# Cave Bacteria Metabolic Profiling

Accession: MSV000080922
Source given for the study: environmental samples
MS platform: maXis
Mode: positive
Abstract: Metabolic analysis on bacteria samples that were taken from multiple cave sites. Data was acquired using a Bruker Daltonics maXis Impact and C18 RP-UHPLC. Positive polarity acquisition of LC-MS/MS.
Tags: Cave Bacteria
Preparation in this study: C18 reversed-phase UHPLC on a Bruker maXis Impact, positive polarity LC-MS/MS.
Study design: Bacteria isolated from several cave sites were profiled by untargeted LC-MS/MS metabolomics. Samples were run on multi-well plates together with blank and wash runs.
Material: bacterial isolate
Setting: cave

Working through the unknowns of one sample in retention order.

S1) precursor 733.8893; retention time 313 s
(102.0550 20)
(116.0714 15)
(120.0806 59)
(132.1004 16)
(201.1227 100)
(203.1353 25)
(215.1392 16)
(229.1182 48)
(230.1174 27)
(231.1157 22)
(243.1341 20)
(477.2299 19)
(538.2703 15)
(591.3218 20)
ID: Low-mass fragments fit 116.0714 C5H10NO2+, 102.0550 C4H8NO2+.

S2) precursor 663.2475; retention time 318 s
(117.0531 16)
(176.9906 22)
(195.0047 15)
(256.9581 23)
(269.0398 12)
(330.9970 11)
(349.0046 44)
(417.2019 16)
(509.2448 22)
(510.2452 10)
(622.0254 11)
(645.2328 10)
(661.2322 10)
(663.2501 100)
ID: Mass differences fit H2O to 645.2328. Low-mass fragments fit 117.0531 C5H9O3+.

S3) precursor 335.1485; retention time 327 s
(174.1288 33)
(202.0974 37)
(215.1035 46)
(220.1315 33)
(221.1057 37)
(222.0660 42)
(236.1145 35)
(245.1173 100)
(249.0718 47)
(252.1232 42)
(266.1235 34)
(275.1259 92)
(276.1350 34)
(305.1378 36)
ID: Mass differences fit CH2O to 305.1378, C2H4O2 to 275.1259.

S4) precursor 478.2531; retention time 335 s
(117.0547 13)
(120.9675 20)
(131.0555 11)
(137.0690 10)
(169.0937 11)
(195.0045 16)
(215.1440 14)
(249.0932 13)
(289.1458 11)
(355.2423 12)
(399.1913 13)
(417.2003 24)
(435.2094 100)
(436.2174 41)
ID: Unassigned.

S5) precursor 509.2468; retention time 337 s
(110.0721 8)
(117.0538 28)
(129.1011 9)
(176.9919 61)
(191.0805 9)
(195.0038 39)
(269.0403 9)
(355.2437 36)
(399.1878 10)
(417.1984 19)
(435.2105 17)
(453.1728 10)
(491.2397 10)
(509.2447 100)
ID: Mass differences fit H2O to 491.2397. Low-mass fragments fit 117.0538 C5H9O3+.

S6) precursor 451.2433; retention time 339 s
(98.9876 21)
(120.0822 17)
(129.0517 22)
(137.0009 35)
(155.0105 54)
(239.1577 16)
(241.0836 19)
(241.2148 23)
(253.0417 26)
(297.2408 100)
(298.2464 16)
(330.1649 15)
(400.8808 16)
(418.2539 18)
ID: Not annotated.

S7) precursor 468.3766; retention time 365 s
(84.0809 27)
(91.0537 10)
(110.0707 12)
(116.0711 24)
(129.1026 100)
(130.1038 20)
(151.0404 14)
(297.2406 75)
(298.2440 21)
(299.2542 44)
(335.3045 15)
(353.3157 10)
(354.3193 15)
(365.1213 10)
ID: Low-mass fragments fit 116.0711 C5H10NO2+, 84.0809 C5H10N+.

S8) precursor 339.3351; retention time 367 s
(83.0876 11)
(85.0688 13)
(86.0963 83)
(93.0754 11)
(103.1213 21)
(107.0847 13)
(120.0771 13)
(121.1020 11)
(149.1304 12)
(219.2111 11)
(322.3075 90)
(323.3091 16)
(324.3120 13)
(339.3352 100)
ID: Likely formula C21H42N2O ([M+H]+, ion C21H43N2O+).
Annotated peaks: 86.0963: C5H12N+; 103.1213: C5H15N2+; 107.0847: C8H11+; 121.1020: C9H13+; 149.1304: C11H17+; 322.3075: C21H40NO+ (NH3 lost); 339.3352: C21H43N2O+ (precursor)

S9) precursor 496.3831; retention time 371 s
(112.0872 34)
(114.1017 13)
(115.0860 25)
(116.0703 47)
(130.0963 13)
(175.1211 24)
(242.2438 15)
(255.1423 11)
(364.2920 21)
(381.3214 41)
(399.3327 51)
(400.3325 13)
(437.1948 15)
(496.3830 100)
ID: Low-mass fragments fit 116.0703 C5H10NO2+, 115.0860 C5H11N2O+.

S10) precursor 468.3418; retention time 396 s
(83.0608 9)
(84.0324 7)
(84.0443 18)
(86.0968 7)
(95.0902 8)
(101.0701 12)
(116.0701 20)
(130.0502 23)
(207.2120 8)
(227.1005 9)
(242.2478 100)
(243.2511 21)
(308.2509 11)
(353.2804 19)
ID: Low-mass fragments fit 116.0701 C5H10NO2+, 101.0701 C4H9N2O+, 86.0968 C5H12N+. Candidate ion formulas, none certain: C25H46N3O5+ 0.08.

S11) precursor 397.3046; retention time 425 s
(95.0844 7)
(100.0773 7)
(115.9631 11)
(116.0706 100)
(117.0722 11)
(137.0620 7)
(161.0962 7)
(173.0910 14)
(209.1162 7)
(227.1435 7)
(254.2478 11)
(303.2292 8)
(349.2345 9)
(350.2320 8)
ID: Low-mass fragments fit 116.0706 C5H10NO2+, 100.0773 C5H10NO+. Candidate ion formulas, none certain: C22H41N2O4+ 0.18.

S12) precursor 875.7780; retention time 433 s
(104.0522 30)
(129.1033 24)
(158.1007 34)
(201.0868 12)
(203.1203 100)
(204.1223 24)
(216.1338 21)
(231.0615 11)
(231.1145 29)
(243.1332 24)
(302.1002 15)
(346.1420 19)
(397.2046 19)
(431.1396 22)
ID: No annotation.

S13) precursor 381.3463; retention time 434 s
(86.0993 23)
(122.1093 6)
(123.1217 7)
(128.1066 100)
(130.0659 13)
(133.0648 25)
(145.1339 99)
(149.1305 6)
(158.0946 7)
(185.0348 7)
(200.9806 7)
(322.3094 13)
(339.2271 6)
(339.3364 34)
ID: Mass differences fit C2H2O to 339.3364. Candidate ion formulas, none certain: C23H45N2O2+ 0.44.

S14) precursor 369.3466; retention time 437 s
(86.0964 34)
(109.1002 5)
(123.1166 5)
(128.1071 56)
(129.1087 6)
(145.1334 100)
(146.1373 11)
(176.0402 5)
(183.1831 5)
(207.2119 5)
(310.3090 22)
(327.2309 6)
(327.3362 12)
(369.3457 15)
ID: Likely formula C22H44N2O2 ([M+H]+, ion C22H45N2O2+).
Possible structures for C22H44N2O2 [M+H]+ (probability): CCCCCCCCCCCCCCC(=O)NCCCCCNC(C)=O (in silico), p=13%; other, p=87%
Annotated peaks: 86.0964: C5H12N+; 109.1002: C8H13+; 123.1166: C9H15+; 128.1071: C7H14NO+; 145.1334: C7H17N2O+; 207.2119: C15H27+; 310.3090: C20H40NO+ (C2H5NO lost); 327.3362: C20H43N2O+ (C2H2O lost); 369.3457: C22H45N2O2+ (precursor)

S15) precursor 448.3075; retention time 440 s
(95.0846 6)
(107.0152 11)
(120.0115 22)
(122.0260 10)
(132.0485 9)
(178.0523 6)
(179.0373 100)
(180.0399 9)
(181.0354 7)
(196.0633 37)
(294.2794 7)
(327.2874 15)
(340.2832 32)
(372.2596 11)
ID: Best ion formula, uncertain: C23H46NO5S+. Another ion of the same compound would help confirm this.
Annotated peaks: 95.0846: C7H11+; 107.0152: C3H7O2S+; 120.0115: C3H6NO2S+; 122.0260: C3H8NO2S+; 132.0485: C5H10NOS+; 178.0523: C6H12NO3S+; 179.0373: C6H11O4S+; 196.0633: C6H14NO4S+; 294.2794: C19H36NO+; 327.2874: C20H39O3+; 340.2832: C20H38NO3+; 372.2596: C20H38NO3S+ (C3H8O2 lost)

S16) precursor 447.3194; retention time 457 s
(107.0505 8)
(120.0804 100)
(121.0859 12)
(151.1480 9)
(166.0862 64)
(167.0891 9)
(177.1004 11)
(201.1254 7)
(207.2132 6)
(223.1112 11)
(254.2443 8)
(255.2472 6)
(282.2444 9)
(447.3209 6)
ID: Best ion formula, uncertain: C26H43N2O4+.
Annotated peaks: 107.0505: C7H7O+; 120.0804: C8H10N+; 151.1480: C11H19+; 166.0862: C9H12NO2+; 177.1004: C10H13N2O+; 223.1112: C16H15O+; 282.2444: C17H32NO2+; 447.3209: C26H43N2O4+ (precursor)

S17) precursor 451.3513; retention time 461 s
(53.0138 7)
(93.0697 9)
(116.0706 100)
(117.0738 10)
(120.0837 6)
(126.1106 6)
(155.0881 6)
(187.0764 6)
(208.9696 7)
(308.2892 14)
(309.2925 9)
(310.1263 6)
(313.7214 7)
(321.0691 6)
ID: Low-mass fragments fit 116.0706 C5H10NO2+, 53.0138 C2HN2+.

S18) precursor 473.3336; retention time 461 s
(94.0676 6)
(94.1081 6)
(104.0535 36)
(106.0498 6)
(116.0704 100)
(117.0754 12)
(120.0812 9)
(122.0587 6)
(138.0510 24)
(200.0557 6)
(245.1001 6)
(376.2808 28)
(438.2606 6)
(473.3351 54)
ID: Low-mass fragments fit 116.0704 C5H10NO2+.

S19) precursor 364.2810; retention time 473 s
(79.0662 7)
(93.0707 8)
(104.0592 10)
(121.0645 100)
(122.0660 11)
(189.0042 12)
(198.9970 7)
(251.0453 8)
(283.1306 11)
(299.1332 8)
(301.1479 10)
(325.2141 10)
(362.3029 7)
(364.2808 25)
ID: Best ion formula, uncertain: C20H39NNaO3+. Another ion of the same compound would help confirm this.
Annotated peaks: 93.0707: C7H9+; 121.0645: C8H9O+; 364.2808: C20H39NNaO3+ (precursor)

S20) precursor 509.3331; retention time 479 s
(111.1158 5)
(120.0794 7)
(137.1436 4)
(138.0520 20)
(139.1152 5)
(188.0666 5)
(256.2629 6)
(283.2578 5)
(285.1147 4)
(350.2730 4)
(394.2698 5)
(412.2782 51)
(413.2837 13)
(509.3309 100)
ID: Low-mass fragments fit 111.1158 C8H15+.

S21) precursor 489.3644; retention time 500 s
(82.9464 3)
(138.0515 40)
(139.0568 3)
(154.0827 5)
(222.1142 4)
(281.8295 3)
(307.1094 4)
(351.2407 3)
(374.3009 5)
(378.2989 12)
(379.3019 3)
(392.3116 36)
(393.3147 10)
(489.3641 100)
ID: Unassigned.

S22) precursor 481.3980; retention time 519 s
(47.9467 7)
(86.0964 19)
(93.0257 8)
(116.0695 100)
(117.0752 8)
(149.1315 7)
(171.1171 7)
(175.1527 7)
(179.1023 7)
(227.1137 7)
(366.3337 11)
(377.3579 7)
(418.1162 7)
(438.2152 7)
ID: Low-mass fragments fit 116.0695 C5H10NO2+, 86.0964 C5H12N+. Candidate ion formulas, none certain: C28H53N2O4+ 0.23.

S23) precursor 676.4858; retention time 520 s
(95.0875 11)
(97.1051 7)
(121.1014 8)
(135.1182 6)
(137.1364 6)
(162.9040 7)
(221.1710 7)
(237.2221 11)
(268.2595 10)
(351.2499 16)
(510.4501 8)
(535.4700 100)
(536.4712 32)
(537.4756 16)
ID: Best ion formula, uncertain: C36H71NO8P+. Likely class: Glycerophospholipids.
Annotated peaks: 121.1014: C9H13+; 135.1182: C10H15+; 237.2221: C16H29O+; 351.2499: C21H35O4+; 510.4501: C31H60NO4+; 535.4700: C34H63O4+

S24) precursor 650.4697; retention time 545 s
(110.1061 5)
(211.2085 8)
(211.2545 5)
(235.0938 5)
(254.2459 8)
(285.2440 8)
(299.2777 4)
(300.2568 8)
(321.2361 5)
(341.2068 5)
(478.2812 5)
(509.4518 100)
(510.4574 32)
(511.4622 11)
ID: Best ion formula, uncertain: C34H69NO8P+.
Annotated peaks: 235.0938: C13H15O4+; 254.2459: C16H32NO+; 285.2440: C17H33O3+

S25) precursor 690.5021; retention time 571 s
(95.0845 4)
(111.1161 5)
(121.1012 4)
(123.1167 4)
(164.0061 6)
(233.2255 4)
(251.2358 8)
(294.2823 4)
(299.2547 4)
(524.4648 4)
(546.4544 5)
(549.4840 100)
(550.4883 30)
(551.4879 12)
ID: Likely formula C37H72NO8P ([M+H]+, ion C37H73NO8P+).
Annotated peaks: 95.0845: C7H11+; 111.1161: C8H15+; 121.1012: C9H13+; 251.2358: C17H31O+; 294.2823: C19H36NO+; 299.2547: C18H35O3+; 546.4544: C34H60NO4+; 549.4840: C35H65O4+
